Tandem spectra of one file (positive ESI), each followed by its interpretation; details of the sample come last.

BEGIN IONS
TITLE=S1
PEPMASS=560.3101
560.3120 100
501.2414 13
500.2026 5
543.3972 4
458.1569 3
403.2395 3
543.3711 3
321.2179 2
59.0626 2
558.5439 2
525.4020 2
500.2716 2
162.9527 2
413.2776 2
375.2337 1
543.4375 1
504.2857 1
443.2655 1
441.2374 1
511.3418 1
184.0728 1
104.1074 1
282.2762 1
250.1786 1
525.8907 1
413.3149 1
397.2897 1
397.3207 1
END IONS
Ion formula probably C26H52KNO7P+. This scan alone may not settle the call. RT 1.6 min.

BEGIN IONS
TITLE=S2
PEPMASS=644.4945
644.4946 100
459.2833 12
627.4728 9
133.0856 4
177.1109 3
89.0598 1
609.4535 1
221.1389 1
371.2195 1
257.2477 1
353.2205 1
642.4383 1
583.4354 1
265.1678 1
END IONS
Ion formula probably C32H70NO11+. This scan alone may not settle the call. RT 1.6 min.

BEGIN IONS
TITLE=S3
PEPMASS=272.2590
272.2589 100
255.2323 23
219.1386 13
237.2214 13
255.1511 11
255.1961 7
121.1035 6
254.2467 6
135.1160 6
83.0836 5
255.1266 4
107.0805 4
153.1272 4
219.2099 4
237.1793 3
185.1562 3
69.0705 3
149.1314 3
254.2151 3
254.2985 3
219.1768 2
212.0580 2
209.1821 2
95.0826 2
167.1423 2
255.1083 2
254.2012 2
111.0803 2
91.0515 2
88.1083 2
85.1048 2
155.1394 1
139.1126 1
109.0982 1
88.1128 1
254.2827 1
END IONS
Composition C16H34NO2+; not identified further. RT 1.6 min.

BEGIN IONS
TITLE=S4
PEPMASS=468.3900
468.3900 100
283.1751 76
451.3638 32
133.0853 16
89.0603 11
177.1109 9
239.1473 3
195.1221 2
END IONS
[M+NH4]+ of C24H50O7; a weak lead is Hexaethylene glycol monododecyl ether, CCCCCCCCCCCCOCCOCCOCCOCCOCCOCCO or something close to it. Class: Organooxygen compounds. Estimated probability 0.51. RT 1.7 min.
Fragment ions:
283.1751 C12H27O7+
451.3638 C24H51O7+
468.3900 C24H54NO7+ (precursor)
Structure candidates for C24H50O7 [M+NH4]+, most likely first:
Hexaethylene glycol monododecyl ether, CCCCCCCCCCCCOCCOCCOCCOCCOCCOCCO 0.36
CCCCCCCCCCC(C)OCCOCCOCCOCCOCCOCCO (in silico) 0.04
CCCCCCCC(CCCC)OCCOCCOCCOCCOCCOCCO 0.03
something else 0.57

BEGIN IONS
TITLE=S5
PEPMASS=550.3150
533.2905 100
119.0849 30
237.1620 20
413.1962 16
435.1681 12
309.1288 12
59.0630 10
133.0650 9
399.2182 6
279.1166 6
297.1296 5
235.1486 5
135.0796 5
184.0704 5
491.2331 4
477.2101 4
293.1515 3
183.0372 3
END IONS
Mass differences fit NH3 to 533.2905. Small ions: 119.0849 C9H11+. Formula: undetermined. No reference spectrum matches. RT 1.7 min.

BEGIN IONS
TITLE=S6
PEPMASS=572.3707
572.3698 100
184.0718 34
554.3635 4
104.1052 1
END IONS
Composition C30H55NO7P+; not identified further. This scan alone may not settle the call. RT 1.7 min.

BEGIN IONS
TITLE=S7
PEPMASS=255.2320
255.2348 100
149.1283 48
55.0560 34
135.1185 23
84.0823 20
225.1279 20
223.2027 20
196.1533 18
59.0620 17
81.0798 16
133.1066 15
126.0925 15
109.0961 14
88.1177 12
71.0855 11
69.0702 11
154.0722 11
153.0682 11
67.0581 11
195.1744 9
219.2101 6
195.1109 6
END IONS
Mass differences fit 2 H2O to 219.2101. Small ions: 71.0855 C5H11+, 69.0702 C5H9+. Formula: undetermined. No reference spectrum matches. RT 1.7 min.

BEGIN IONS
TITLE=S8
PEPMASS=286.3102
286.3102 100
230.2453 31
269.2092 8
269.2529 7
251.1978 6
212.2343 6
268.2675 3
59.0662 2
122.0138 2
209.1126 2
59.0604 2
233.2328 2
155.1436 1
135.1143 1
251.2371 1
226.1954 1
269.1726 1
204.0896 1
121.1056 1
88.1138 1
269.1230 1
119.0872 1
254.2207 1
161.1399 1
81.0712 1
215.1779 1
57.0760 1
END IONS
Ion formula probably C18H40NO+. This scan alone may not settle the call. RT 1.7 min.

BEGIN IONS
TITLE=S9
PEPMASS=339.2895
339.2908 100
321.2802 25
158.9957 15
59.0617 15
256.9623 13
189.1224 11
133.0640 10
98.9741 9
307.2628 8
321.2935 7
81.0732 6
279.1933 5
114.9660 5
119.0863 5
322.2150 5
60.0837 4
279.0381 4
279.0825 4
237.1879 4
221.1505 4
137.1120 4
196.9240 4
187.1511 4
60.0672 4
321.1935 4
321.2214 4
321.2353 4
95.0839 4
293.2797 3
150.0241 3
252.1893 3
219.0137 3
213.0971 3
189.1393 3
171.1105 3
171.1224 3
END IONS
Composition C21H39O3+; not identified further. RT 1.7 min.

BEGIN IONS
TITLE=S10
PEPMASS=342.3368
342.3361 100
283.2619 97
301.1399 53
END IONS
[M]+ of C21H44NO2; a weak lead is hexadecanoylcholine, CCCCCCCCCCCCCCCC(=O)OCC[N+](C)(C)C or something close to it. Class: Organonitrogen compounds. Estimated probability 0.53. RT 1.7 min.
Fragment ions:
283.2619 C18H35O2+
342.3361 C21H44NO2+ (precursor)
Structure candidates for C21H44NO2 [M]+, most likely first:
hexadecanoylcholine, CCCCCCCCCCCCCCCC(=O)OCC[N+](C)(C)C 0.53
something else 0.47

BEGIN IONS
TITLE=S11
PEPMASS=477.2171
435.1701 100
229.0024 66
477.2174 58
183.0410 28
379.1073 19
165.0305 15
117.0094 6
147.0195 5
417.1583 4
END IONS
Ion formula probably C22H39O7P2+. Class: Benzene and substituted derivatives. Estimated probability 0.74. RT 1.7 min.
Fragment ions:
165.0305 C5H10O4P+
229.0024 C5H11O6P2+
379.1073 C15H25O7P2+
435.1701 C19H33O7P2+
477.2174 C22H39O7P2+ (precursor)

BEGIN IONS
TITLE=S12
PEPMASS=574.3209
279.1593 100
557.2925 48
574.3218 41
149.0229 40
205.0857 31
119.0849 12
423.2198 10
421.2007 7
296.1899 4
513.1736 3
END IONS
Mass differences fit NH3 to 557.2925. Small ions: 119.0849 C9H11+. Formula: undetermined. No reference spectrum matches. RT 1.7 min.

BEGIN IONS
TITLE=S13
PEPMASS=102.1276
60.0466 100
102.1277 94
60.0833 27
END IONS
Ion formula probably C6H16N+. May be an in-source fragment. RT 1.7 min.

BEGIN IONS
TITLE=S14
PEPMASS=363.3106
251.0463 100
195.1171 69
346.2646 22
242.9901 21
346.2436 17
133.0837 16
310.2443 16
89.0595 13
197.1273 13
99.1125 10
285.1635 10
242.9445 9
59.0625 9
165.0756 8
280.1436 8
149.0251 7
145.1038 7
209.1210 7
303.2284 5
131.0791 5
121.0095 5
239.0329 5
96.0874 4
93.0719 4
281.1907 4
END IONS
Ion formula probably C20H43O5+. RT 1.7 min.

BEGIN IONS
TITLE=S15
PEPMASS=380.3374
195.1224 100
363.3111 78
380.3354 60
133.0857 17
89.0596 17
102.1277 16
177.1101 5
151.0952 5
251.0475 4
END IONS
Likely 3,6,9,12-Tetraoxatetracosan-1-ol, CCCCCCCCCCCCOCCOCCOCCOCCO or a close isomer (C20H42O5, [M+NH4]+). Class: Organooxygen compounds. Estimated probability 0.79. RT 1.7 min.
Fragment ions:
195.1224 C8H19O5+
363.3111 C20H43O5+
380.3354 C20H46NO5+ (precursor)
Structure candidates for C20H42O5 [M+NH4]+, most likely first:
3,6,9,12-Tetraoxatetracosan-1-ol, CCCCCCCCCCCCOCCOCCOCCOCCO 0.79
2-[2-[2-[2-(3-methylundecoxy)ethoxy]ethoxy]ethoxy]ethanol, CCCCCCCCC(C)CCOCCOCCOCCOCCO 0.04
something else 0.17

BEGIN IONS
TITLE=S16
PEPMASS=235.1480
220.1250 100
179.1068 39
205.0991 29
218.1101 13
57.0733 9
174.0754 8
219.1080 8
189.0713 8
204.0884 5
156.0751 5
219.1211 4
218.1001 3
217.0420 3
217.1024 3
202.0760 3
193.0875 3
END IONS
Ion formula probably C18H19+. May be an in-source fragment. Estimated probability 0.87. RT 1.8 min.
Fragment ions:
220.1250 C17H16+•

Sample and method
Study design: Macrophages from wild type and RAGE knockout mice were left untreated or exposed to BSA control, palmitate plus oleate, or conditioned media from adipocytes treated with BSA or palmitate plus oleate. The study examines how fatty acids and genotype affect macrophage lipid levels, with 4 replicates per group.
Method: QTOF positive mode
Run type: pooled QC
Title: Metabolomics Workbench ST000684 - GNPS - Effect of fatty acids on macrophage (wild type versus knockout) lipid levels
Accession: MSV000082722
